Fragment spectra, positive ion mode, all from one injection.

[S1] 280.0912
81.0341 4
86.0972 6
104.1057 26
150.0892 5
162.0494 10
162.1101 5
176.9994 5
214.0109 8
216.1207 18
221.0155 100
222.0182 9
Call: Likely Glycero-3-phosphocholine, C[N+](C)(C)CCOP(=O)([O-])OCC(O)CO (C8H20NO6P, [M+Na]+). Class: Glycerophospholipids. RT 0.3 min.
Chance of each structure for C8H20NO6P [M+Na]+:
81% Glycero-3-phosphocholine, C[N+](C)(C)CCOP(=O)([O-])OCC(O)CO
3% beta-glycerylphosphocholine, C[N+](C)(C)CCOP(=O)([O-])OC(CO)CO
16% not listed
Annotated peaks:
81.0341: C5H5O+
86.0972: C5H12N+
104.1057: C5H14NO+ choline
162.1101: C7H16NO3+
221.0155: C5H11NaO6P+ from *CCOP(=O)([O-])OCC(O)CO

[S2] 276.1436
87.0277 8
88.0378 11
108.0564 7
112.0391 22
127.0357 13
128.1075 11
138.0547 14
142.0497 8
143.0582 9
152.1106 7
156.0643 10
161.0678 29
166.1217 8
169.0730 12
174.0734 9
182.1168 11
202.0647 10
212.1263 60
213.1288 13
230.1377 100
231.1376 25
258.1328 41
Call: Best ion formula, uncertain: C12H22NO6+. Another ion of the same compound would help confirm this. RT 0.4 min.
Annotated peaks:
88.0378: C3H6NO2+
112.0391: C5H6NO2+
128.1075: C7H14NO+
138.0547: C7H8NO2+
142.0497: C6H8NO3+
156.0643: C7H10NO3+
166.1217: C10H16NO+
182.1168: C10H16NO2+ (C2H6O4 lost)
212.1263: C11H18NO3+ (CH2O2 + H2O lost)
230.1377: C11H20NO4+ (CH2O2 lost)
258.1328: C12H20NO5+ (H2O lost)

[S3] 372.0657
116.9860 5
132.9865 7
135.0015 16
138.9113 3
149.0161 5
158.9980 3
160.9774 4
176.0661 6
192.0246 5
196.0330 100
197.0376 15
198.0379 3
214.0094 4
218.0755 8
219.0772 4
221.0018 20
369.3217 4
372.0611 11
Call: Neutral losses: C6H8O6 to 196.0330. Ranked ion formulas (unconfirmed): C17H14N3O5S+ (92% of fragment height). RT 0.4 min.

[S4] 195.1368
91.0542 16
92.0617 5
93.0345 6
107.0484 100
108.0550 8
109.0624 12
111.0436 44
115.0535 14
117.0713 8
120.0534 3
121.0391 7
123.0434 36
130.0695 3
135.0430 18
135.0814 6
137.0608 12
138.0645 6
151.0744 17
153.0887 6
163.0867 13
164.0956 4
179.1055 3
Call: Likely formula C12H18O2 ([M+H]+, ion C12H19O2+). RT 3.2 min.
Chance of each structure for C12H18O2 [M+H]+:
22% 4-Hexylresorcinol, CCCCCCc1ccc(O)cc1O
5% 4,5-dipropylbenzene-1,2-diol, CCCc1cc(O)c(O)cc1CCC
73% not listed
Annotated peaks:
91.0542: C7H7+
93.0345: C6H5O+
107.0484: C7H7O+ (C5H12O lost)
111.0436: C6H7O2+ (C6H12 lost)
115.0535: C9H7+ (C3H12O2 lost)
117.0713: C9H9+ (C3H10O2 lost)
123.0434: C7H7O2+ (C5H12 lost)
135.0814: C9H11O+ (C3H8O lost)
137.0608: C8H9O2+ (C4H10 lost)
151.0744: C9H11O2+ (C3H8 lost)
153.0887: C9H13O2+ (C3H6 lost)

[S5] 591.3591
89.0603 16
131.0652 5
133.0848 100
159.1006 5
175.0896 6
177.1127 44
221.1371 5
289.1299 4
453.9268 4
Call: Likely HO-PEG13-OH, OCCOCCOCCOCCOCCOCCOCCOCCOCCOCCOCCOCCOCCO (C26H54O14, [M+H]+). RT 3.4 min.
Chance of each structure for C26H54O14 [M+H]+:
89% HO-PEG13-OH, OCCOCCOCCOCCOCCOCCOCCOCCOCCOCCOCCOCCOCCO
11% not listed
Annotated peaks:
89.0603: C4H9O2+ from *CCOCCO
133.0848: C6H13O3+ from *CCOCCOCCO
159.1006: C8H15O3+
177.1127: C8H17O4+ from *CCOCCOCCOCCO
221.1371: C10H21O5+ from *CCOCCOCCOCCOCCO

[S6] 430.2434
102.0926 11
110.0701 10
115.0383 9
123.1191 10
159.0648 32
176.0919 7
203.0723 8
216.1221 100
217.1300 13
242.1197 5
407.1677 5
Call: Likely COC(=O)CCC(=O)OCCN1C(C)(C)CC(OC(=O)CCC(=O)OC)CC1(C)C (C21H35NO8, [M+H]+). RT 3.4 min.
Chance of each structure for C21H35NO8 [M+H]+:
76% COC(=O)CCC(=O)OCCN1C(C)(C)CC(OC(=O)CCC(=O)OC)CC1(C)C
24% not listed
Annotated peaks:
102.0926: C5H12NO+
115.0383: C5H7O3+ from *C(=O)CCC(=O)OC
159.0648: C7H11O4+ from *CCOC(=O)CCC(=O)OC
176.0919: C7H14NO4+
216.1221: C10H18NO4+

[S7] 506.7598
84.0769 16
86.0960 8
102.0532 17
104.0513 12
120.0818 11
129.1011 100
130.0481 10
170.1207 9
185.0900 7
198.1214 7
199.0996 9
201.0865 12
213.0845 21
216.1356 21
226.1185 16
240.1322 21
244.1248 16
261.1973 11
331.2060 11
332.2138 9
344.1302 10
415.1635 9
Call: By mass alone: 102.0532 C4H8NO2+, 86.0960 C5H12N+. RT 3.4 min.

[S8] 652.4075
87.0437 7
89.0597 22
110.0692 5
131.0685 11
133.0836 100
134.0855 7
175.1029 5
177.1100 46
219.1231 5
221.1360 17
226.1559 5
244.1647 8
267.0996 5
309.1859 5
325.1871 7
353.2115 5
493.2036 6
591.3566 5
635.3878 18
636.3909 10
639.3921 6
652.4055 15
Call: Likely HO-PEG14-OH, OCCOCCOCCOCCOCCOCCOCCOCCOCCOCCOCCOCCOCCOCCO (C28H58O15, [M+NH4]+). RT 3.5 min.
Chance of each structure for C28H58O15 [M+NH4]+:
82% HO-PEG14-OH, OCCOCCOCCOCCOCCOCCOCCOCCOCCOCCOCCOCCOCCOCCO
18% not listed
Annotated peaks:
87.0437: C4H7O2+
89.0597: C4H9O2+ from *CCOCCO
131.0685: C6H11O3+
133.0836: C6H13O3+ from *CCOCCOCCO
177.1100: C8H17O4+ from *CCOCCOCCOCCO
219.1231: C10H19O5+
221.1360: C10H21O5+ from *CCOCCOCCOCCOCCO
267.0996: C17H15O3+
309.1859: C21H25O2+
353.2115: C23H29O3+
591.3566: C26H55O14+ from *OCCOCCOCCOCCOCCOCCOCCOCCOCCOCCOCCOCCOCCO
635.3878: C28H59O15+ (NH3 lost)
652.4055: C28H62NO15+ precursor

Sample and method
Organism or sample type: Homo sapiens
Mass spectrometer: maXis
Material: plasma
Data set: S aureus infection biomarkers
